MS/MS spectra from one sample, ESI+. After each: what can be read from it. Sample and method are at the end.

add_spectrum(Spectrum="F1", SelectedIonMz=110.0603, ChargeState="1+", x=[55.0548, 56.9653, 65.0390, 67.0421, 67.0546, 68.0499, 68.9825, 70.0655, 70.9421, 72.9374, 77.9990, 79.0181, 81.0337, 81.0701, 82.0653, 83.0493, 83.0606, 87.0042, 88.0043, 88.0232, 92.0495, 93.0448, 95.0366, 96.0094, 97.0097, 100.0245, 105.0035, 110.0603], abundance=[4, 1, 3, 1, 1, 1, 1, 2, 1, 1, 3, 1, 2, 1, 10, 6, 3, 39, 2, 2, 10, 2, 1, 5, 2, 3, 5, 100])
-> Neutral losses: H2O to 92.0495, HCN to 83.0493, CO to 82.0653. Ion formula probably C6H8NO+. This scan alone may not settle the call. Retention time: 0.3 min.

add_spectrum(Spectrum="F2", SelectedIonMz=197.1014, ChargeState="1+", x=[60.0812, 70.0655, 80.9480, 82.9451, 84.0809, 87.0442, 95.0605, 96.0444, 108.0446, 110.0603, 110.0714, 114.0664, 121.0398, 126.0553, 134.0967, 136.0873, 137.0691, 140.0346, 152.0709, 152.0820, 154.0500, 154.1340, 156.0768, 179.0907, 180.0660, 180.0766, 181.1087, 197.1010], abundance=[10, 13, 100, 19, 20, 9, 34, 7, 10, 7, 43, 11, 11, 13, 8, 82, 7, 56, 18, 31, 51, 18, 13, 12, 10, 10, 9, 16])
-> Neutral losses: H2O to 179.0907. Ion formula probably C6H14N4NaO2+. This scan alone may not settle the call. Some main peaks are unassigned, so the spectrum may be mixed. Retention time: 0.3 min.

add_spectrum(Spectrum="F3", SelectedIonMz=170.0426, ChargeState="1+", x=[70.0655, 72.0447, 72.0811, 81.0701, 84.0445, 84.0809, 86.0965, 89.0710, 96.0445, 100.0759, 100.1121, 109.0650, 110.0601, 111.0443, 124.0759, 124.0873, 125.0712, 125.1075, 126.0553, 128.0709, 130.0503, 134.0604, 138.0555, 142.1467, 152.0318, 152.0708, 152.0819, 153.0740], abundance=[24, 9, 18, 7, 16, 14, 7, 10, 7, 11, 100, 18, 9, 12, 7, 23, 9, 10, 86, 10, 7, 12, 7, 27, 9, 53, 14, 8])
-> Main product ions: 84.0445 C4H6NO+, 72.0447 C3H6NO+. Ion formula probably C5H9NNaO4+. Retention time: 0.3 min.

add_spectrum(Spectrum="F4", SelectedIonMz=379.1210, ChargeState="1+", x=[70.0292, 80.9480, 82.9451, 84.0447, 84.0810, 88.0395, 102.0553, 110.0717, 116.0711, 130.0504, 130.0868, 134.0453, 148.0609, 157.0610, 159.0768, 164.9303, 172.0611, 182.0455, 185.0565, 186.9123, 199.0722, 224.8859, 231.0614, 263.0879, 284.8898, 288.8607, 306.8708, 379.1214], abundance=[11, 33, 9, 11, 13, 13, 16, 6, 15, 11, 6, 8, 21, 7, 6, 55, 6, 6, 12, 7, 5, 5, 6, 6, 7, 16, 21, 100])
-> By mass alone: 148.0609 C5H10NO4+, 116.0711 C5H10NO2+, 102.0553 C4H8NO2+. Retention time: 0.3 min.

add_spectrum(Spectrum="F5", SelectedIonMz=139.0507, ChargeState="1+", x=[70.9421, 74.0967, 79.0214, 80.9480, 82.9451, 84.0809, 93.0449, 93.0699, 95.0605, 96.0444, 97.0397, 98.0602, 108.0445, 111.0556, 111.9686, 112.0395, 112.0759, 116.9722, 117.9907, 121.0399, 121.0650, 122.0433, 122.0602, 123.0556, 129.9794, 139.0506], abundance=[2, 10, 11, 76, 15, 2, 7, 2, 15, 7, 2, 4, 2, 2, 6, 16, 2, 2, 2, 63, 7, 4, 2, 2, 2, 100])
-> Neutral losses: H2O to 121.0399, HCN to 112.0395, CO2 to 95.0605. Fragment formulas: 121.0399 C6H5N2O+, 112.0395 C5H6NO2+. [M+H]+ of C6H6N2O2; best candidate, uncertain: Urocanic acid, O=C(O)C=Cc1cnc[nH]1. Retention time: 0.3 min.

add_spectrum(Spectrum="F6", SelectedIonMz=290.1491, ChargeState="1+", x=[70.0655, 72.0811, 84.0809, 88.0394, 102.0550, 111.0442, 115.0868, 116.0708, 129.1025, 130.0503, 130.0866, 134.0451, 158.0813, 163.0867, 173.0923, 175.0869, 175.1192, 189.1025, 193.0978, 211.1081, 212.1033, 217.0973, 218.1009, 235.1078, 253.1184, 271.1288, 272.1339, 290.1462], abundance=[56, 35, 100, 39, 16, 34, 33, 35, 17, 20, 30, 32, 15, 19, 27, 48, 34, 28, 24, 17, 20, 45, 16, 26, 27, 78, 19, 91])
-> Neutral losses: C6H6 to 212.1033. By mass alone: 88.0394 C3H6NO2+, 84.0809 C5H10N+, 70.0655 C4H8N+. Often a marker: 84.0809 (lysine or pipecolate immonium), 70.0655 (proline immonium); isomers are possible. Retention time: 0.3 min.

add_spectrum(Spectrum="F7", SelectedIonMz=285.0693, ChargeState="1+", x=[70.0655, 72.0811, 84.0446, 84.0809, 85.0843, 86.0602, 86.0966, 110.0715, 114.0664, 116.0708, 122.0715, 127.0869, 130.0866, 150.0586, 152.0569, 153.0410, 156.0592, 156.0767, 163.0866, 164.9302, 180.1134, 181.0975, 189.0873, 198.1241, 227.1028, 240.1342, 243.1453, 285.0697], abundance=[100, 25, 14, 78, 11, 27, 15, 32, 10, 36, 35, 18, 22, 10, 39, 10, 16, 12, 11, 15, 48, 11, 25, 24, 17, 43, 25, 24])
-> Tentatively Asp-Glu, NC(CC(=O)O)C(=O)NC(CCC(=O)O)C(=O)O or a related isomer (C9H14N2O7, [M+Na]+). (p = 0.53). Retention time: 0.3 min.

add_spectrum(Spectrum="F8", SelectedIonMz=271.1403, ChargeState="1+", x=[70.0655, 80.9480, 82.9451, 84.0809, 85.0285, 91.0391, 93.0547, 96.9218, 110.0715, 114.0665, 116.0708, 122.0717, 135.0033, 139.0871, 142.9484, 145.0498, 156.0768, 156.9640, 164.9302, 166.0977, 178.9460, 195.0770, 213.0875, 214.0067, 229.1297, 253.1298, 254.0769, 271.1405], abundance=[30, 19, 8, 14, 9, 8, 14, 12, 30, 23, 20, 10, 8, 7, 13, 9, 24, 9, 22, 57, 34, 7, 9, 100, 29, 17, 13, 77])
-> Neutral losses: H2O to 253.1298, C2H2O to 229.1297. Fragment formulas: 229.1297 C9H17N4O3+, 166.0977 C8H12N3O+, 156.0768 C6H10N3O2+, 114.0665 C4H8N3O+, 110.0715 C5H8N3+, 70.0655 C4H8N+. Ion formula C11H19N4O4+; adduct and structure open. Class: Carboxylic acids and derivatives. (p = 1.00). Retention time: 0.3 min.

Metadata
Organism or sample type: Mus musculus
MS platform: Q Exactive
Material: feces
Treatment: mono-colonized with Lachnospiraceae sp
Title: Mono-Colonized GF Reporter Mice
Accession: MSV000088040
